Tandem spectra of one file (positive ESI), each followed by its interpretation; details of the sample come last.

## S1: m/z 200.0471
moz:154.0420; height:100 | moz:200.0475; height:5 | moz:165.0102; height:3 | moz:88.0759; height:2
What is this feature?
Tentatively Fenclonine, NC(Cc1ccc(Cl)cc1)C(=O)O (C9H10ClNO2, [M+H]+). Class: Carboxylic acids and derivatives. Observed at 674 s.
Peak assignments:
  m/z 154.0420 C8H9ClN+ loss of CH2O2
  m/z 200.0475 precursor
Candidates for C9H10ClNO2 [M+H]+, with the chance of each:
  Fenclonine, NC(Cc1ccc(Cl)cc1)C(=O)O: 0.57
  other: 0.43

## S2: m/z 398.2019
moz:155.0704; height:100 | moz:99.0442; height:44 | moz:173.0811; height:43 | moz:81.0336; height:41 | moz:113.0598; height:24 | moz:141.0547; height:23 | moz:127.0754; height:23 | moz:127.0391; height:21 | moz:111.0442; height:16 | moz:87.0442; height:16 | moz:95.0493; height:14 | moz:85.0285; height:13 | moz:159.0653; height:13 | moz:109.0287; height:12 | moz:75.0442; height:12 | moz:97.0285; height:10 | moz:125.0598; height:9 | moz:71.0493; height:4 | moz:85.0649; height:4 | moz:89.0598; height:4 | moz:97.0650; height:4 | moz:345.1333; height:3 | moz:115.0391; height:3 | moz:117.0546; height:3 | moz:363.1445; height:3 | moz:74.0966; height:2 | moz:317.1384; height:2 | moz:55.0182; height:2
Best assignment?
C16H32NO10+; most likely C16H28O10 as [M+NH4]+. No structure assigned. Observed at 678 s.
Peak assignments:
  m/z 71.0493 C4H7O+
  m/z 75.0442 C3H7O2+
  m/z 81.0336 C5H5O+
  m/z 85.0285 C4H5O2+
  m/z 85.0649 C5H9O+
  m/z 87.0442 C4H7O2+
  m/z 89.0598 C4H9O2+
  m/z 95.0493 C6H7O+
  m/z 97.0285 C5H5O2+
  m/z 99.0442 C5H7O2+
  m/z 109.0287 C6H5O2+
  m/z 111.0442 C6H7O2+
  m/z 113.0598 C6H9O2+
  m/z 125.0598 C7H9O2+
  m/z 127.0391 C6H7O3+
  m/z 127.0754 C7H11O2+
  m/z 141.0547 C7H9O3+
  m/z 155.0704 C8H11O3+
  m/z 159.0653 C7H11O4+
  m/z 173.0811 C8H13O4+

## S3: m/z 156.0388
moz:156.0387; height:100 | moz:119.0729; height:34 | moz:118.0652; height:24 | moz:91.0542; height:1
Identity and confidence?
The ion is C8H9ClN+. What was isolated is the M+2 isotope of that ion. Observed at 680 s.

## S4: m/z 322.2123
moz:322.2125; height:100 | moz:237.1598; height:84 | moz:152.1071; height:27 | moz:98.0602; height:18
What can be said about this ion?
C17H28N3O3+; most likely C17H27N3O3 as [M+H]+. No structure assigned. Observed at 680 s.
Peak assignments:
  m/z 98.0602 C5H8NO+
  m/z 152.1071 C9H14NO+
  m/z 237.1598 C13H21N2O2+ loss of C4H7NO
  m/z 322.2125 precursor

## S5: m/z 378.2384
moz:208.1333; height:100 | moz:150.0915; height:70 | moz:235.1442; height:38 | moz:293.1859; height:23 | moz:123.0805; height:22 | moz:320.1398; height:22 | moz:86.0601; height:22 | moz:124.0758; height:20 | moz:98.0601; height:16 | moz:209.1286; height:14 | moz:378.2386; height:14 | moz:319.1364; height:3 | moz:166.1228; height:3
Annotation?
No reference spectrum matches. Tentative formulas, best first: C20H32N3O4+ 0.79. Top candidate: [M+H]+ of C20H31N3O4. Assuming C20H32N3O4+: main product ions: 293.1859 C16H25N2O3+, 235.1442 C13H19N2O2+, 209.1286 C11H17N2O2+, 208.1333 C12H18NO2+, 150.0915 C9H12NO+, 124.0758 C7H10NO+, 123.0805 C8H11O+, 98.0601 C5H8NO+, 86.0601 C4H8NO+. Observed at 680 s.

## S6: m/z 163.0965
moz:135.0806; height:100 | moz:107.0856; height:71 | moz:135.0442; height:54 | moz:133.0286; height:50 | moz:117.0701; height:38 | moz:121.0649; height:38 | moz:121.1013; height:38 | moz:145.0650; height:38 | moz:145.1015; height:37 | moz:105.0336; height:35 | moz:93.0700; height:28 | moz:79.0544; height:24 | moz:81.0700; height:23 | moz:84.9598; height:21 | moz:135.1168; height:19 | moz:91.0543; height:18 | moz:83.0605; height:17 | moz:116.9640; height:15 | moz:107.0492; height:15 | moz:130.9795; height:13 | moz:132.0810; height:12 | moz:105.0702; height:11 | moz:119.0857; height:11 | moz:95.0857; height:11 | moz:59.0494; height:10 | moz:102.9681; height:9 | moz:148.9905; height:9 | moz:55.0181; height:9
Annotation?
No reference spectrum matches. Formula: undetermined. Fragments with one fitting formula: 95.0857 C7H11+, 83.0605 C4H7N2+, 59.0494 C3H7O+. Observed at 680 s.

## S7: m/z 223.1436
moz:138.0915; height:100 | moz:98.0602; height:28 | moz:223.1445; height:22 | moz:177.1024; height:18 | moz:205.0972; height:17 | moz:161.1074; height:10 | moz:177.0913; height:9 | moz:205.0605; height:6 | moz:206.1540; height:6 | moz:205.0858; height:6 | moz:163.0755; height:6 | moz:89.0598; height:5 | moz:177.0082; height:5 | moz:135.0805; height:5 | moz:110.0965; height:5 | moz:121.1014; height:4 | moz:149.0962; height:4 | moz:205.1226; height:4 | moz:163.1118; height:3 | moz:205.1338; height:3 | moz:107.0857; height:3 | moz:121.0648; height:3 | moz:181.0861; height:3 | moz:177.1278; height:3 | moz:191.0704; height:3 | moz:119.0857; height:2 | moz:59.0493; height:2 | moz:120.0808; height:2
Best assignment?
Ion formula probably C12H19N2O2+. Observed at 682 s.
Peak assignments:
  m/z 98.0602 C5H8NO+
  m/z 110.0965 C7H12N+
  m/z 121.1014 C9H13+
  m/z 135.0805 C9H11O+ loss of C3H8N2O
  m/z 138.0915 C8H12NO+ loss of C4H7NO
  m/z 161.1074 C10H13N2+ loss of C2H6O2
  m/z 163.0755 C10H11O2+ loss of C2H8N2
  m/z 177.0913 C11H13O2+ loss of CH6N2
  m/z 177.1024 C10H13N2O+ loss of C2H6O
  m/z 223.1445 precursor

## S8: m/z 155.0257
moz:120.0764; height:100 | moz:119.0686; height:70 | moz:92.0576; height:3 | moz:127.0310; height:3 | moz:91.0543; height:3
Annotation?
Ion formula probably C8H8ClO+. May be an in-source fragment. Observed at 686 s.

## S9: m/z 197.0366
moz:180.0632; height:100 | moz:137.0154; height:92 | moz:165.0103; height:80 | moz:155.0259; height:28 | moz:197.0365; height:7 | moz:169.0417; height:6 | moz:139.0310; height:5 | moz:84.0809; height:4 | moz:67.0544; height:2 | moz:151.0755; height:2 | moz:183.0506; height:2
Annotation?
Ion formula probably C10H10ClO2+. Observed at 687 s.
Peak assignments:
  m/z 137.0154 C8H6Cl+ loss of C2H4O2
  m/z 139.0310 C8H8Cl+ loss of C2H2O2
  m/z 155.0259 C8H8ClO+ loss of C2H2O
  m/z 165.0103 C9H6ClO+ loss of CH4O
  m/z 169.0417 C9H10ClO+ loss of CO
  m/z 197.0365 precursor

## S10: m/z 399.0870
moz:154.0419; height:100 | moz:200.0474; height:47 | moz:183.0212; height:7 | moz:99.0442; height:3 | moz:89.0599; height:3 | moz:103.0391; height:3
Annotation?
Likely Fenclonine, NC(Cc1ccc(Cl)cc1)C(=O)O (C9H10ClNO2, [2M+H]+). This ion alone may not settle the call. Observed at 687 s.
Peak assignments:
  m/z 154.0419 C8H9ClN+
  m/z 183.0212 C9H8ClO2+
  m/z 200.0474 C9H11ClNO2+

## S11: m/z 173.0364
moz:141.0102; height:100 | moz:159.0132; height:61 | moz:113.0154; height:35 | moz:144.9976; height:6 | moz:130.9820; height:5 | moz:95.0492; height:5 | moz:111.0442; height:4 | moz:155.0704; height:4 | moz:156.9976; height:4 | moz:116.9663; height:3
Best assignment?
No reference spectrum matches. Formula: undetermined. Neutral losses: CH4O to 141.0102, C2H4O2 to 113.0154. Observed at 687 s.

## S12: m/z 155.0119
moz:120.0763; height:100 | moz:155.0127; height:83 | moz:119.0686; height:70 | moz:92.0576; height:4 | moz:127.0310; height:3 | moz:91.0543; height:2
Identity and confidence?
Reads as iron adduct ion (FeCH11N2O3+). A better scan would help confirm this. Observed at 688 s.

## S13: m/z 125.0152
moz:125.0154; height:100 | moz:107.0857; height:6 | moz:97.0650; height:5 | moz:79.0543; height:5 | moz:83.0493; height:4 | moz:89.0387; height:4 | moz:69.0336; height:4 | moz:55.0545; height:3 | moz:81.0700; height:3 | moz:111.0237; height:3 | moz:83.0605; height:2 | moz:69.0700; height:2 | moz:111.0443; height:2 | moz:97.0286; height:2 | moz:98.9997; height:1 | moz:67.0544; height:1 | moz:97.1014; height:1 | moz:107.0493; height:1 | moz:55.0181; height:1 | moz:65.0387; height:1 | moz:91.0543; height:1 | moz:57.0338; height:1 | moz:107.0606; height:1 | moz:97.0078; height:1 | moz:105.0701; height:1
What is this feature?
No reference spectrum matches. Formula: undetermined. Neutral losses: HCl to 89.0387. Fragments with one fitting formula: 89.0387 C7H5+, 65.0387 C5H5+. Observed at 688 s.

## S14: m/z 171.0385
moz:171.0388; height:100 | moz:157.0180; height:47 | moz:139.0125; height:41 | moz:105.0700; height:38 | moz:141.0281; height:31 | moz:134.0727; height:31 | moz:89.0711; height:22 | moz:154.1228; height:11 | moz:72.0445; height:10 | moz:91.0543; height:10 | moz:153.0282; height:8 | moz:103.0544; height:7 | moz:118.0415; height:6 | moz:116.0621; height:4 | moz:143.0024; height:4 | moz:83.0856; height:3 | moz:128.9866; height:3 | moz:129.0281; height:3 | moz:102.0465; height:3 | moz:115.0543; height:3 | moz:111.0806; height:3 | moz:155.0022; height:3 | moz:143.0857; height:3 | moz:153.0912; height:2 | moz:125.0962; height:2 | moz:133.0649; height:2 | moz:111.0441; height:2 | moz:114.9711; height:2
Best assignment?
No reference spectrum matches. Formula: undetermined. Neutral losses: H2O to 153.0282, CH2O to 141.0281, CH4O to 139.0125. Fragments with one fitting formula: 72.0445 C3H6NO+. Observed at 689 s.

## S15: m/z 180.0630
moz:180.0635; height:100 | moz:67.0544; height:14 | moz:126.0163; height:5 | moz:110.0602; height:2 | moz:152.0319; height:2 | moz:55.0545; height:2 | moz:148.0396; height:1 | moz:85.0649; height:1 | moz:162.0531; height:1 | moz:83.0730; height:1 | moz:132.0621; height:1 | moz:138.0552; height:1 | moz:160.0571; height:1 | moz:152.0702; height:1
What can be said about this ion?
Ion formula probably C7H9F3NO+. Observed at 691 s.
Peak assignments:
  m/z 55.0545 C4H7+
  m/z 67.0544 C5H7+
  m/z 85.0649 C5H9O+ loss of C2F3N
  m/z 110.0602 C6H8NO+ loss of CHF3
  m/z 126.0163 C3H3F3NO+ loss of C4H6
  m/z 132.0621 C6H8F2N+ loss of CHFO
  m/z 152.0319 C5H5F3NO+ loss of C2H4
  m/z 160.0571 C7H8F2NO+ loss of HF
  m/z 162.0531 C7H7F3N+ loss of H2O
  m/z 180.0635 precursor
Candidates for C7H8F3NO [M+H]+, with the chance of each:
  O=C(N1C=CCCC1)C(F)(F)F (in silico): 0.13
  other: 0.87

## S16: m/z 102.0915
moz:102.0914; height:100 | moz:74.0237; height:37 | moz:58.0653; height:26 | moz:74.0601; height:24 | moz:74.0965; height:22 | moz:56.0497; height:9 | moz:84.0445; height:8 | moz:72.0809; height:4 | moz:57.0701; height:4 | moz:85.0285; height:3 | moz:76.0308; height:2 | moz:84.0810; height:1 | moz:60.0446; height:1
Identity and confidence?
The ion is C5H12NO+. Observed at 691 s.
Peak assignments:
  m/z 56.0497 C3H6N+ loss of C2H6O
  m/z 57.0701 C4H9+ loss of CH3NO
  m/z 58.0653 C3H8N+ loss of C2H4O
  m/z 72.0809 C4H10N+ loss of CH2O
  m/z 74.0601 C3H8NO+ loss of C2H4
  m/z 74.0965 C4H12N+ loss of CO
  m/z 84.0810 C5H10N+ loss of H2O
  m/z 102.0914 precursor

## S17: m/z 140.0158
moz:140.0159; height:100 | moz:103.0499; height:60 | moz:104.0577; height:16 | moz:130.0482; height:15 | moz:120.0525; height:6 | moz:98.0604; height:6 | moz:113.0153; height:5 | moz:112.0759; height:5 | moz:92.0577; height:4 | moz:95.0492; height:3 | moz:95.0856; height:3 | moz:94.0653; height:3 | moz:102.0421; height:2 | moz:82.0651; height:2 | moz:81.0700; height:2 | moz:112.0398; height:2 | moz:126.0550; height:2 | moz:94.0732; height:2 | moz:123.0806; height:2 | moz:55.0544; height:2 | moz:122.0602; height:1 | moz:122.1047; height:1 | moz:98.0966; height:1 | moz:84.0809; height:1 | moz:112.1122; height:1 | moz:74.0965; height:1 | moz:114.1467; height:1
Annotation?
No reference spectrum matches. Formula: undetermined. Observed at 692 s.

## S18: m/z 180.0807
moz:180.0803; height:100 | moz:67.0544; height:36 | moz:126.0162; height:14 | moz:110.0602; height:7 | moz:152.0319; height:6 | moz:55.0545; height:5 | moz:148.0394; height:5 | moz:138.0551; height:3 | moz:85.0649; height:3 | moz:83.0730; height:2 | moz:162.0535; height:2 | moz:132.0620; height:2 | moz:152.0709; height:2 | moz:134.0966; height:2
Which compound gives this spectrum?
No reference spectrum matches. Formula: undetermined. Fragments with one fitting formula: 85.0649 C5H9O+, 55.0545 C4H7+. Observed at 695 s.

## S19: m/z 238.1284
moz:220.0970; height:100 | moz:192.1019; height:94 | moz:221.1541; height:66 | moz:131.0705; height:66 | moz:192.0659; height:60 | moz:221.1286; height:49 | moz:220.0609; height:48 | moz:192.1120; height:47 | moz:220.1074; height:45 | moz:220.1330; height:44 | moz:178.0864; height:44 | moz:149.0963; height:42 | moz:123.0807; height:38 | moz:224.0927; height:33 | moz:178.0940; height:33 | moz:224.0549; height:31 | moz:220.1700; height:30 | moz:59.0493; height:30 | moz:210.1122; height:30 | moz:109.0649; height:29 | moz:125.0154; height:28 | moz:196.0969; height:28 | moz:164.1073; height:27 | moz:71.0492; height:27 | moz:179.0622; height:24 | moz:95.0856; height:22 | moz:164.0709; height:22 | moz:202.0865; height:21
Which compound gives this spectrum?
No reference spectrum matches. Formula: undetermined. Fragments with one fitting formula: 131.0705 C6H11O3+, 71.0492 C4H7O+, 59.0493 C3H7O+. Observed at 706 s.

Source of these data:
MS platform: Q Exactive HF
Material: river surface water
Setting: river, Luxembourg monitoring
Extract: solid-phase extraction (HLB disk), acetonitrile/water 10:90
Method: LC-HRMS Q Exactive HF, positive mode
Project: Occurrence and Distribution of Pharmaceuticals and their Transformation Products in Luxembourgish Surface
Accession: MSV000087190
